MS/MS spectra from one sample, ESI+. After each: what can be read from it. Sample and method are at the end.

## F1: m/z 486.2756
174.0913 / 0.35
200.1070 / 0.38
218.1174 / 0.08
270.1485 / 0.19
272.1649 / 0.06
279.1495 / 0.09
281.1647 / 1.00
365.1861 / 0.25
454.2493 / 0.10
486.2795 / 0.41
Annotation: C30H36N3O3+; most likely C30H35N3O3 as [M+H]+. No structure assigned. Eluted at 6.3 min.
Peaks: m/z 486.2795 C30H36N3O3+ precursor | m/z 454.2493 C29H32N3O2+ | m/z 365.1861 C22H25N2O3+ | m/z 281.1647 C18H21N2O+ | m/z 279.1495 C18H19N2O+ | m/z 272.1649 C17H22NO2+ | m/z 270.1485 C17H20NO2+ | m/z 218.1174 C13H16NO2+ | m/z 200.1070 C13H14NO+ | m/z 174.0913 C11H12NO+

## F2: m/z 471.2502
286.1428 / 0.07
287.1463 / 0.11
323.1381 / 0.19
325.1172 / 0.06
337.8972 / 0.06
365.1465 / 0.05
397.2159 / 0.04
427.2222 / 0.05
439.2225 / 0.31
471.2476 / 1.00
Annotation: C22H41NaO7P+; most likely C22H41O7P as [M+Na]+. No structure assigned. This scan alone may not settle the call. Eluted at 6.4 min.
Possible structures for C22H41O7P [M+Na]+ (probability): 44% CCCCCC=CCC=CCCCCCCCC(=O)OCC(O)COP(=O)(O)OC | 5% CCCCCC=CCC=CCCCCCCCC(=O)OC(CO)COP(=O)(O)OC (in silico) | 51% not listed
Peaks: m/z 471.2476 C22H41NaO7P+ precursor | m/z 439.2225 C21H37NaO6P+ | m/z 427.2222 C20H37NaO6P+ | m/z 325.1172 C14H23NaO5P+ | m/z 323.1381 C15H25NaO4P+

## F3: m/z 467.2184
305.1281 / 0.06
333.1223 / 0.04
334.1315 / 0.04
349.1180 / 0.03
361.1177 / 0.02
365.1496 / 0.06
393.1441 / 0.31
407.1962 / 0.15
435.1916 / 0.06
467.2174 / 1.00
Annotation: Neutral losses: CH4O to 435.1916. Ranked ion formulas (unconfirmed): C26H31N2O6+, score 0.35. Eluted at 6.4 min.

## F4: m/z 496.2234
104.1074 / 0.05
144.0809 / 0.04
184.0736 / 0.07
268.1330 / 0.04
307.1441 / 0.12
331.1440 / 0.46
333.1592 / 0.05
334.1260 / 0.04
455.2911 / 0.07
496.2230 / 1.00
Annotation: By mass alone: 144.0809 C10H10N+, 104.1074 C5H14NO+. Eluted at 6.4 min.

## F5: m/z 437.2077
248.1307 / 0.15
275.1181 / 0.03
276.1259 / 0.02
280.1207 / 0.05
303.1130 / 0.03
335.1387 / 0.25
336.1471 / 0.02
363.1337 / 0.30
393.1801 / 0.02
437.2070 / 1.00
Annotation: The ion is C25H29N2O5+. This scan alone may not settle the call. Eluted at 6.4 min.
Peaks: m/z 437.2070 C25H29N2O5+ precursor | m/z 393.1801 C23H25N2O4+ | m/z 363.1337 C21H19N2O4+ | m/z 335.1387 C20H19N2O3+ | m/z 303.1130 C19H15N2O2+ | m/z 280.1207 C17H16N2O2+• | m/z 275.1181 C18H15N2O+ | m/z 248.1307 C17H16N2+•

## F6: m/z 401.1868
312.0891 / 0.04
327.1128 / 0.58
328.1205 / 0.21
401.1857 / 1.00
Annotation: Ranked ion formulas (unconfirmed): C25H25N2O3+, score 0.42. Eluted at 6.5 min.

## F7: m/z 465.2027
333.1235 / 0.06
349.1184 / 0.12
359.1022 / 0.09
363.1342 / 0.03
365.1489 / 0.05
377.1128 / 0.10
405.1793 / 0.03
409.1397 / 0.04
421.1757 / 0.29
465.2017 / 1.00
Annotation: Best ion formula, uncertain: C26H29N2O6+. This scan alone may not settle the call. Eluted at 6.5 min.
Peaks: m/z 465.2017 C26H29N2O6+ precursor | m/z 421.1757 C24H25N2O5+ | m/z 409.1397 C22H21N2O6+ | m/z 377.1128 C21H17N2O5+ | m/z 365.1489 C21H21N2O4+ | m/z 363.1342 C21H19N2O4+ | m/z 349.1184 C20H17N2O4+ | m/z 333.1235 C20H17N2O3+

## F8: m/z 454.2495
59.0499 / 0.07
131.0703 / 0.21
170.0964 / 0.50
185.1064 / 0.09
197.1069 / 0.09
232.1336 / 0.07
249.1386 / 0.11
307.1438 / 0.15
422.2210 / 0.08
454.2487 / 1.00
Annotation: By mass alone: 170.0964 C12H12N+, 131.0703 C6H11O3+. Eluted at 6.5 min.

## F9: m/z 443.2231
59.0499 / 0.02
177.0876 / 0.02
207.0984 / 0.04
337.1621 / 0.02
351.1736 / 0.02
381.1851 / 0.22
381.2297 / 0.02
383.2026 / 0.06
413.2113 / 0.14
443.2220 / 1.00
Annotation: [M+Na]+ of C16H32N6O7; a weak lead is COCOCN(COC)c1nc(N(COC)COC)nc(N(COC)COC)n1 or something close to it. Eluted at 6.6 min.
Possible structures for C16H32N6O7 [M+Na]+ (probability): 27% COCOCN(COC)c1nc(N(COC)COC)nc(N(COC)COC)n1 | 12% COCN(COC)c1nc(N(COC)COC)nc(N(COC)COCCO)n1 (in silico) | 61% not listed
Peaks: m/z 443.2220 C16H32N6NaO7+ precursor | m/z 413.2113 C15H30N6NaO6+ | m/z 381.1851 C14H26N6NaO5+ | m/z 337.1621 C14H21N6O4+ | m/z 59.0499 C3H7O+

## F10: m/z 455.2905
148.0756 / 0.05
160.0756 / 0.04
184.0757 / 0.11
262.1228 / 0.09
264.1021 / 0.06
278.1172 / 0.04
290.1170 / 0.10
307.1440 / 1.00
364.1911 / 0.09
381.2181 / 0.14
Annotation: Best ion formula, uncertain: C27H39N2O4+. Much of the strong signal is not assigned to this ion. Eluted at 6.6 min.

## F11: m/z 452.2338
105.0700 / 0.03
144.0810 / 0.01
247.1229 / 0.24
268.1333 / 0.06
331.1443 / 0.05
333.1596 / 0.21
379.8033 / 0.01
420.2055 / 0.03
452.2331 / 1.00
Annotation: By mass alone: 144.0810 C10H10N+, 105.0700 C8H9+. Ranked ion formulas (unconfirmed): C29H30N3O2+, score 0.38. Eluted at 6.7 min.

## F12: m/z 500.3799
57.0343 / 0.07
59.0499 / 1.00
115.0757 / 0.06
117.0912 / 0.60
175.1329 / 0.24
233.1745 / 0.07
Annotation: [M+NH4]+ of C24H50O9, probably PPG (8), CC(O)COC(C)COC(C)COC(C)COC(C)COC(C)COC(C)COC(C)CO. Eluted at 6.7 min.
Possible structures for C24H50O9 [M+NH4]+ (probability): 72% PPG (8), CC(O)COC(C)COC(C)COC(C)COC(C)COC(C)COC(C)COC(C)CO | 6% CC(O)COC(C)COC(C)COC(C)COCC(C)OCC(C)OCC(C)OCC(C)O | 22% not listed
Peaks: m/z 233.1745 C12H25O4+ | m/z 175.1329 C9H19O3+ | m/z 117.0912 C6H13O2+ | m/z 115.0757 C6H11O2+ | m/z 59.0499 C3H7O+ | m/z 57.0343 C3H5O+

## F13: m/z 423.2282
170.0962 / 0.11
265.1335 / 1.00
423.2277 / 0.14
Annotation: Best ion formula, uncertain: C25H31N2O4+. Eluted at 6.7 min.
Peaks: m/z 423.2277 C25H31N2O4+ precursor | m/z 265.1335 C17H17N2O+ | m/z 170.0962 C12H12N+

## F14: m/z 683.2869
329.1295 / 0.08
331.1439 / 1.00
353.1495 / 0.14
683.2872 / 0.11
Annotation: Best ion formula, uncertain: C41H39N4O6+. Eluted at 6.7 min.
Peaks: m/z 683.2872 C41H39N4O6+ precursor | m/z 353.1495 C20H21N2O4+ | m/z 331.1439 C21H19N2O2+ | m/z 329.1295 C21H17N2O2+

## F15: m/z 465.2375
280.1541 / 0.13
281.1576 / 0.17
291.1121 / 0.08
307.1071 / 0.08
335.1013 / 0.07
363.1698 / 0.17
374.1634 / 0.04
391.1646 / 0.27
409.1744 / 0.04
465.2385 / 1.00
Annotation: Neutral losses: C4H8 to 409.1744. Eluted at 6.7 min.

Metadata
Source: Phyla scaberrima
Acquired on: Orbitrap Fusion
Material: leaf
Setting: botanical garden, adult live plants
Project: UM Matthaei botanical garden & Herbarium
